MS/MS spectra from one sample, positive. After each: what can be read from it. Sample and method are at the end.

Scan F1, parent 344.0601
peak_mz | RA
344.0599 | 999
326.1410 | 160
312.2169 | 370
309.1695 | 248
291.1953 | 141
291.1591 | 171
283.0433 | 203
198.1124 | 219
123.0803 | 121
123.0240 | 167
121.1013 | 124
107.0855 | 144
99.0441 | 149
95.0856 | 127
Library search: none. Formula: undetermined. Low-mass fragments fit 123.0803 C8H11O+, 107.0855 C8H11+, 99.0441 C5H7O2+, 95.0856 C7H11+. tR 6.5 min.

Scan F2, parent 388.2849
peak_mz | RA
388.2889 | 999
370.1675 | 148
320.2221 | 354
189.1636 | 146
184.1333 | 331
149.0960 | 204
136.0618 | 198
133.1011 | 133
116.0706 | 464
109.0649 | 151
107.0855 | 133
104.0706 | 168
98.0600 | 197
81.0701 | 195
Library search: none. Formula candidates: C24H38NO3+ 0.79. The first would be C24H37NO3 as [M+H]+. Assuming C24H38NO3+: peaks explained: 320.2221 C19H30NO3+, 189.1636 C14H21+, 184.1333 C10H18NO2+, 149.0960 C10H13O+, 116.0706 C5H10NO2+, 109.0649 C7H9O+, 107.0855 C8H11+, 104.0706 C4H10NO2+, 98.0600 C5H8NO+, 81.0701 C6H9+. Neutral losses: C5H8 to 320.2221. tR 6.5 min.

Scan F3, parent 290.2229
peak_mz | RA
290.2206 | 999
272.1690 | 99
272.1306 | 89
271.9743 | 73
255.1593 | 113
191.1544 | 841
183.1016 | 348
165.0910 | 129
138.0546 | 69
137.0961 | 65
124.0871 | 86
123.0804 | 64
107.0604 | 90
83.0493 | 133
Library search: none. Formula: undetermined. Low-mass fragments fit 137.0961 C9H13O+, 124.0871 C6H10N3+, 123.0804 C8H11O+, 107.0604 C6H7N2+, 83.0493 C5H7O+. tR 6.5 min.

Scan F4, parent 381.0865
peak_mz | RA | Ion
363.1808 | 62 | 
345.1706 | 50 | 
235.0979 | 999 | C14H11N4+ (loss of C4H3ClN2O2)
207.0916 | 958 | C14H11N2+ (loss of C4H3ClN4O2)
206.0839 | 186 | C14H10N2+•
192.0680 | 57 | 
190.0651 | 292 | C14H8N+ (loss of C4H6ClN5O2)
180.0807 | 335 | C13H10N+
178.0777 | 73 | 
153.0698 | 63 | C12H9+
151.0754 | 54 | 
123.0804 | 55 | 
109.0649 | 46 | C7H9O+
99.0441 | 53 | C5H7O2+
Tentatively O=C(O)c1c(Cl)ncn1Cc1ccc(-c2ccccc2-c2nn[nH]n2)cc1 or a related isomer (C18H13ClN6O2, [M+H]+). tR 6.6 min.
Candidates for C18H13ClN6O2 [M+H]+, with the chance of each: O=C(O)c1c(Cl)ncn1Cc1ccc(-c2ccccc2-c2nn[nH]n2)cc1: 0.18; O=c1[nH]c(=O)n(Cc2ccc(-c3ccccc3-c3nn[nH]n3)cc2)cc1Cl (in silico): 0.03; none of these: 0.79

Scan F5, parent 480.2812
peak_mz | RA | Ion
445.1805 | 257 | 
325.2013 | 999 | 
247.1693 | 249 | C16H23O2+
237.1848 | 281 | C15H25O2+
201.1634 | 423 | C15H21+
151.0753 | 193 | C9H11O2+
145.1010 | 208 | C11H13+
135.1168 | 215 | C10H15+
121.1011 | 267 | 
119.0855 | 254 | C9H11+
99.0804 | 340 | C6H11O+
95.0855 | 661 | C7H11+
85.0649 | 298 | C5H9O+
81.0701 | 440 | C6H9+
Ion C22H42NO10+, likely [M+NH4]+ of C22H38O10; structure open. This scan alone may not settle the call. tR 6.6 min.

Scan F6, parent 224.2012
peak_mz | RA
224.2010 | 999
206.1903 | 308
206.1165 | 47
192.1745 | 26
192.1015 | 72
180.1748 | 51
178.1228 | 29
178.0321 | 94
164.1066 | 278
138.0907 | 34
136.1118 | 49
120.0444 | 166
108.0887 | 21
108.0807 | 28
The ion is C14H26NO+. tR 6.6 min.

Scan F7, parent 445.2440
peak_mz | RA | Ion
427.1687 | 708 | 
381.1669 | 552 | 
173.0961 | 588 | C12H13O+
151.0756 | 563 | C9H11O2+
135.0803 | 695 | C9H11O+
133.1010 | 570 | 
123.0805 | 555 | C8H11O+
121.1011 | 682 | 
119.0857 | 701 | C9H11+
109.0648 | 638 | C7H9O+
107.0856 | 689 | C8H11+
105.0698 | 605 | C8H9+
95.0854 | 999 | C7H11+
81.0701 | 727 | C6H9+
Ion C22H37O9+, likely [M+H]+ of C22H36O9; structure open. This scan alone may not settle the call. tR 6.7 min.

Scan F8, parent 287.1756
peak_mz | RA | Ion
287.1733 | 458 | C17H23N2O2+ (precursor)
269.1211 | 74 | 
269.0446 | 194 | 
255.1129 | 114 | 
227.1425 | 84 | C16H19O+ (loss of CH4N2O)
191.1427 | 95 | C13H19O+ (loss of C4H4N2O)
175.0868 | 249 | C10H11N2O+ (loss of C7H12O)
158.0601 | 999 | C10H8NO+ (loss of C7H15NO)
147.0914 | 201 | C9H11N2+ (loss of C8H12O2)
146.0600 | 162 | C9H8NO+ (loss of C8H15NO)
130.0652 | 98 | C9H8N+ (loss of C8H15NO2)
107.0855 | 68 | C8H11+ (loss of C9H12N2O2)
95.0855 | 184 | C7H11+ (loss of C10H12N2O2)
81.0700 | 85 | C6H9+
Ion C17H23N2O2+, likely [M+H]+ of C17H22N2O2; structure open. tR 6.7 min.

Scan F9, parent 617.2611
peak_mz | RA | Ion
617.2566 | 73 | C33H37N4O8+ (precursor)
482.1920 | 766 | C25H28N3O7+ (loss of C8H9NO)
364.1653 | 53 | C21H22N3O3+
361.1394 | 670 | C18H21N2O6+
336.1711 | 58 | C20H22N3O2+
329.1130 | 122 | C17H17N2O5+
315.1339 | 62 | C17H19N2O4+
301.1187 | 64 | C16H17N2O4+
257.1285 | 999 | C15H17N2O2+
255.1130 | 52 | C15H15N2O2+
229.1336 | 234 | C14H17N2O+
229.0989 | 108 | 
196.0970 | 58 | C10H14NO3+
189.1027 | 56 | C11H13N2O+
Ion C33H37N4O8+, likely [M+H]+ of C33H36N4O8; structure open. Class: Tetrapyrroles and derivatives. tR 6.7 min.

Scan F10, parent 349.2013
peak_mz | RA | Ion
349.2003 | 999 | C20H29O5+ (precursor)
331.1908 | 553 | C20H27O4+ (loss of H2O)
331.1537 | 495 | 
313.1800 | 341 | C20H25O3+ (loss of 2 H2O)
303.1591 | 470 | C18H23O4+ (loss of C2H6O)
285.1848 | 266 | C19H25O2+ (loss of CH2O2 + H2O)
285.1489 | 289 | C18H21O3+ (loss of C2H8O2)
165.1274 | 333 | C11H17O+ (loss of C9H12O4)
145.1012 | 241 | C11H13+
133.1012 | 244 | 
123.0804 | 259 | C8H11O+
109.0648 | 283 | C7H9O+
107.0855 | 290 | C8H11+
95.0491 | 299 | C6H7O+
Ion C20H29O5+, likely [M+H]+ of C20H28O5; structure open. tR 6.7 min.

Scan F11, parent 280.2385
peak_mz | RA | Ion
280.2383 | 999 | C16H30N3O+ (precursor)
263.1275 | 28 | 
262.1800 | 107 | 
212.1757 | 322 | C11H22N3O+ (loss of C5H8)
196.1807 | 28 | C11H22N3+ (loss of C5H8O)
166.0861 | 18 | 
144.1131 | 245 | C6H14N3O+ (loss of C10H16)
138.0547 | 14 | 
128.1182 | 60 | C6H14N3+ (loss of C10H16O)
126.1026 | 13 | C6H12N3+ (loss of C10H18O)
124.0393 | 44 | 
85.0649 | 22 | C5H9O+ (loss of C11H21N3)
Best ion formula, uncertain: C16H30N3O+. The call may need more than this one scan. tR 6.7 min.

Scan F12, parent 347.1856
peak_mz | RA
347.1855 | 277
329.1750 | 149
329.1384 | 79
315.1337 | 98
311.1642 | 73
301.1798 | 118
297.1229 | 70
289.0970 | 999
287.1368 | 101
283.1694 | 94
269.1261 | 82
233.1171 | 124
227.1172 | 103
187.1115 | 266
The ion is C20H27O5+. Some main peaks are unassigned, so the spectrum may be mixed. tR 6.7 min.

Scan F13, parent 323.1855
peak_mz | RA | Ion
305.1746 | 999 | C18H25O4+ (loss of H2O)
305.0548 | 827 | 
287.1641 | 516 | C18H23O3+ (loss of 2 H2O)
237.0662 | 446 | 
223.1522 | 954 | 
222.1488 | 384 | 
122.0963 | 513 | 
121.1012 | 356 | 
109.1012 | 534 | C8H13+
109.0648 | 422 | C7H9O+
107.0856 | 388 | C8H11+
99.0441 | 438 | C5H7O2+
93.0699 | 407 | C7H9+
83.0493 | 408 | C5H7O+
Best ion formula, uncertain: C18H27O5+. tR 6.8 min.

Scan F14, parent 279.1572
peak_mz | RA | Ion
279.1570 | 999 | C14H24NaO4+ (precursor)
261.1485 | 71 | 
219.1378 | 42 | C14H19O2+ (loss of H5NaO2)
205.0859 | 83 | 
145.1012 | 44 | C11H13+ (loss of C3H11NaO4)
137.0961 | 64 | C9H13O+ (loss of C5H11NaO3)
133.1012 | 43 | 
123.0440 | 172 | C7H7O2+ (loss of C7H17NaO2)
119.0855 | 60 | C9H11+ (loss of C5H13NaO4)
109.1012 | 283 | C8H13+ (loss of C6H11NaO4)
109.0648 | 43 | C7H9O+ (loss of C7H15NaO3)
107.0856 | 41 | C8H11+ (loss of C6H13NaO4)
99.0441 | 61 | C5H7O2+ (loss of C9H17NaO2)
93.0699 | 43 | C7H9+ (loss of C7H15NaO4)
Best ion formula, uncertain: C14H24NaO4+. This ion alone may not settle the call. tR 6.8 min.

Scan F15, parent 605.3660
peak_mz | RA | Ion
544.3104 | 48 | 
445.2446 | 664 | C23H33N4O5+ (loss of C7H16N2O2)
360.1919 | 999 | C19H26N3O4+
332.1964 | 87 | C18H26N3O3+
275.1391 | 495 | C15H19N2O3+
Best ion formula, uncertain: C30H49N6O7+. tR 6.8 min.

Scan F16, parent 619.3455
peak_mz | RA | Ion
445.2444 | 638 | C23H33N4O5+ (loss of C7H14N2O3)
424.1851 | 57 | 
360.1917 | 999 | C19H26N3O4+
332.1980 | 98 | 
275.1388 | 525 | C15H19N2O3+
168.1020 | 41 | C9H14NO2+
123.0802 | 53 | C8H11O+
Best ion formula, uncertain: C30H47N6O8+. tR 6.9 min.

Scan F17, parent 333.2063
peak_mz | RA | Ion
333.2053 | 999 | C20H29O4+ (precursor)
315.1959 | 452 | C20H27O3+ (loss of H2O)
315.1590 | 449 | 
297.1849 | 318 | C20H25O2+ (loss of 2 H2O)
287.1646 | 334 | C18H23O3+ (loss of C2H6O)
269.1901 | 399 | C19H25O+ (loss of CH2O2 + H2O)
233.1165 | 367 | C14H17O3+ (loss of C6H12O)
196.0240 | 289 | 
187.1118 | 568 | C13H15O+ (loss of C7H14O3)
159.1168 | 309 | C12H15+ (loss of C8H14O4)
138.0913 | 478 | 
135.0805 | 288 | C9H11O+ (loss of C11H18O3)
107.0855 | 920 | C8H11+
95.0855 | 266 | C7H11+
Ion C20H29O4+, likely [M+H]+ of C20H28O4; structure open. tR 6.9 min.

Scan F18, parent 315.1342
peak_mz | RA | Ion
297.1494 | 330 | 
287.1391 | 175 | C16H19N2O3+ (loss of CO)
283.1079 | 457 | C16H15N2O3+ (loss of CH4O)
271.1078 | 316 | C15H15N2O3+ (loss of C2H4O)
269.1541 | 299 | 
269.0987 | 181 | 
255.1117 | 233 | C15H15N2O2+ (loss of C2H4O2)
241.0977 | 541 | C14H13N2O2+ (loss of C3H6O2)
150.0913 | 395 | C9H12NO+ (loss of C8H7NO3)
137.0429 | 300 | 
136.0393 | 396 | C7H6NO2+ (loss of C10H13NO2)
122.0964 | 999 | C8H12N+ (loss of C9H7NO4)
116.0575 | 223 | 
115.0543 | 221 | C9H7+
Ion C17H19N2O4+, likely [M+H]+ of C17H18N2O4; structure open. This scan alone may not settle the call. tR 6.9 min.
Candidates for C17H18N2O4 [M+H]+, with the chance of each: C=CC1=C(C)C(=O)NC1=Cc1[nH]c(C=O)c(CCC(=O)O)c1C: 0.20; C=CC1=C(C)C(=Cc2[nH]c(C=O)c(CCC(=O)O)c2C)NC1=O: 0.04; none of these: 0.76

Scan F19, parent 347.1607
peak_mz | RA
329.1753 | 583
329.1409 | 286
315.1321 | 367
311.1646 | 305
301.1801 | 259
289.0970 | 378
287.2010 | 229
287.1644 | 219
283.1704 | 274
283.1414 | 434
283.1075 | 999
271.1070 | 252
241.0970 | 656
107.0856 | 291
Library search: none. Formula: undetermined. Low-mass fragments fit 107.0856 C8H11+. tR 7.0 min.

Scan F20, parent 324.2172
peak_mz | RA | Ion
307.1550 | 168 | 
306.1772 | 138 | 
289.1809 | 415 | 
289.1447 | 171 | 
271.1690 | 677 | C18H23O2+ (loss of 2 H2O + NH3)
264.1232 | 999 | 
253.1587 | 225 | C18H21O+ (loss of H9NO3)
229.1586 | 287 | C16H21O+ (loss of C2H9NO3)
227.1791 | 158 | C17H23+ (loss of CH7NO4)
213.1273 | 135 | C15H17O+ (loss of C3H13NO3)
191.1065 | 290 | C12H15O2+ (loss of C6H15NO2)
189.1273 | 262 | C13H17O+ (loss of C5H13NO3)
109.0647 | 151 | C7H9O+
83.0493 | 360 | C5H7O+
Ion C18H30NO4+, likely [M+NH4]+ of C18H26O4; structure open. tR 7.0 min.

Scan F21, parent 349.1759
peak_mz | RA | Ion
317.1494 | 410 | C17H21N2O4+ (loss of CH4O)
285.1232 | 999 | C16H17N2O3+ (loss of C2H8O2)
257.1283 | 910 | C15H17N2O2+ (loss of C3H8O3)
243.1134 | 76 | C14H15N2O2+ (loss of C4H10O3)
229.1338 | 88 | C14H17N2O+ (loss of C4H8O4)
212.1068 | 41 | C14H14NO+ (loss of C4H11NO4)
Ion C18H25N2O5+, likely [M+H]+ of C18H24N2O5; structure open. tR 7.1 min.

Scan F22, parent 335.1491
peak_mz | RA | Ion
335.1477 | 629 | C18H23O6+ (precursor)
317.2112 | 414 | 
317.1746 | 531 | 
317.1376 | 442 | C18H21O5+ (loss of H2O)
317.0558 | 999 | 
275.1277 | 577 | C16H19O4+ (loss of C2H4O2)
235.0963 | 929 | C13H15O4+ (loss of C5H8O2)
123.0803 | 368 | C8H11O+
119.0855 | 448 | C9H11+
109.1011 | 374 | C8H13+
109.0648 | 382 | C7H9O+
107.0854 | 424 | C8H11+
95.0854 | 377 | C7H11+
93.0698 | 363 | C7H9+
Best ion formula, uncertain: C18H23O6+. tR 7.1 min.

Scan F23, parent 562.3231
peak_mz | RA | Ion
545.2397 | 43 | 
527.2281 | 45 | 
445.2449 | 166 | C23H33N4O5+ (loss of C5H11NO2)
360.1916 | 999 | C19H26N3O4+
332.1969 | 119 | C18H26N3O3+
275.1388 | 566 | C15H19N2O3+
159.1164 | 42 | C12H15+
133.1007 | 46 | 
123.0804 | 43 | C8H11O+
121.1009 | 47 | 
120.0805 | 50 | C8H10N+
107.0854 | 56 | C8H11+
95.0858 | 44 | C7H11+
95.0493 | 45 | C6H7O+
Ion C28H44N5O7+, likely [M+H]+ of C28H43N5O7; structure open. tR 7.1 min.

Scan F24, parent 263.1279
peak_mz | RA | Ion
263.1276 | 999 | C15H19O4+ (precursor)
245.1538 | 554 | 
245.1172 | 461 | C15H17O3+ (loss of H2O)
221.1170 | 331 | C13H17O3+ (loss of C2H2O)
217.1583 | 455 | 
217.1223 | 397 | C14H17O2+ (loss of CH2O2)
203.1063 | 466 | C13H15O2+ (loss of C2H4O2)
203.0700 | 416 | C12H11O3+ (loss of C3H8O)
161.0959 | 320 | C11H13O+ (loss of C4H6O3)
157.1011 | 352 | C12H13+ (loss of C3H6O4)
138.0909 | 414 | 
119.0855 | 341 | C9H11+ (loss of C6H8O4)
110.1045 | 414 | 
109.1011 | 482 | C8H13+ (loss of C7H6O4)
The ion is C15H19O4+. tR 7.1 min.

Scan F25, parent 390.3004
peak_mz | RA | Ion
390.3011 | 999 | C24H40NO3+ (precursor)
373.1647 | 122 | 
355.1545 | 149 | 
327.1591 | 95 | 
322.2377 | 270 | C19H32NO3+ (loss of C5H8)
172.1331 | 160 | C9H18NO2+
149.0961 | 132 | C10H13O+
135.0804 | 180 | C9H11O+
121.1012 | 156 | 
109.1013 | 93 | C8H13+
107.0856 | 134 | C8H11+
104.0706 | 467 | C4H10NO2+
93.0699 | 93 | C7H9+
87.0442 | 128 | C4H7O2+
Ion C24H40NO3+, likely [M+H]+ of C24H39NO3; structure open. tR 7.1 min.

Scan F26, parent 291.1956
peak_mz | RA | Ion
291.1960 | 292 | C18H27O3+ (precursor)
273.1850 | 368 | C18H25O2+ (loss of H2O)
255.1742 | 270 | C18H23O+ (loss of 2 H2O)
233.1537 | 135 | C15H21O2+ (loss of C3H6O)
215.1430 | 231 | C15H19O+ (loss of C3H8O2)
199.1115 | 124 | 
187.1116 | 123 | C13H15O+ (loss of C5H12O2)
171.1167 | 166 | C13H15+ (loss of C5H12O3)
164.0705 | 999 | 
161.0960 | 153 | C11H13O+ (loss of C7H14O2)
157.1012 | 131 | C12H13+ (loss of C6H14O3)
145.1012 | 122 | C11H13+ (loss of C7H14O3)
99.0440 | 125 | C5H7O2+ (loss of C13H20O)
85.0649 | 258 | C5H9O+
The ion is C18H27O3+. tR 7.1 min.

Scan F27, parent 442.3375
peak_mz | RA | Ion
425.3084 | 112 | 
407.1624 | 135 | 
345.0976 | 115 | 
233.1747 | 165 | C12H25O4+
175.1329 | 405 | C9H19O3+
123.0803 | 104 | C8H11O+
121.1011 | 113 | 
119.0855 | 104 | C9H11+
117.0909 | 999 | C6H13O2+
115.0753 | 175 | C6H11O2+
109.0647 | 94 | C7H9O+
107.0854 | 137 | C8H11+
95.0855 | 105 | C7H11+
95.0490 | 102 | C6H7O+
Likely PPG (7), CC(O)COC(C)COC(C)COC(C)COC(C)COC(C)COC(C)CO or a close isomer (C21H44O8, [M+NH4]+). Class: Organooxygen compounds. tR 7.1 min.
Candidates for C21H44O8 [M+NH4]+, with the chance of each: PPG (7), CC(O)COC(C)COC(C)COC(C)COC(C)COC(C)COC(C)CO: 0.24; CC(O)COCC(C)OCC(C)OCC(C)OCC(C)OCC(C)OCC(C)O: 0.03; OCCCOCCCOCCCOCCCOCCCOCCCOCCCO: 0.03; none of these: 0.70

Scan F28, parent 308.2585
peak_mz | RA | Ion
308.2578 | 999 | C19H34NO2+ (precursor)
290.1824 | 184 | 
240.1956 | 951 | C14H26NO2+ (loss of C5H8)
238.1799 | 383 | C14H24NO2+ (loss of C5H10)
208.1411 | 171 | 
184.1330 | 230 | C10H18NO2+ (loss of C9H16)
172.1332 | 468 | C9H18NO2+ (loss of C10H16)
170.1173 | 447 | C9H16NO2+ (loss of C10H18)
152.0786 | 281 | 
151.0752 | 273 | C9H11O2+ (loss of C10H23N)
116.0705 | 455 | C5H10NO2+ (loss of C14H24)
104.0705 | 675 | C4H10NO2+
98.0599 | 151 | C5H8NO+
87.0440 | 154 | C4H7O2+
Best ion formula, uncertain: C19H34NO2+. tR 7.2 min.

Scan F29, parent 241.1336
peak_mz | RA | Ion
241.1333 | 999 | C15H17N2O+ (precursor)
229.1096 | 61 | 
224.1306 | 8 | 
223.1227 | 111 | C15H15N2+ (loss of H2O)
212.1068 | 40 | C14H14NO+ (loss of CH3N)
210.0913 | 11 | C14H12NO+ (loss of CH5N)
209.1065 | 8 | C14H13N2+ (loss of CH4O)
207.0912 | 7 | C14H11N2+ (loss of CH6O)
197.1195 | 49 | C14H15N+•
196.1118 | 7 | C14H14N+ (loss of CH3NO)
169.0757 | 21 | C11H9N2+ (loss of C4H8O)
168.0679 | 10 | 
161.0470 | 13 | 
155.0602 | 104 | C10H7N2+ (loss of C5H10O)
Ion C15H17N2O+, likely [M+H]+ of C15H16N2O; structure open. tR 7.2 min.

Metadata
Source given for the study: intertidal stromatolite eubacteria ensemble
Mass spectrometer: Q Exactive
Material: pool water (dissolved organic matter)
Site: S8
Setting: stromatolite barrage pool
Method: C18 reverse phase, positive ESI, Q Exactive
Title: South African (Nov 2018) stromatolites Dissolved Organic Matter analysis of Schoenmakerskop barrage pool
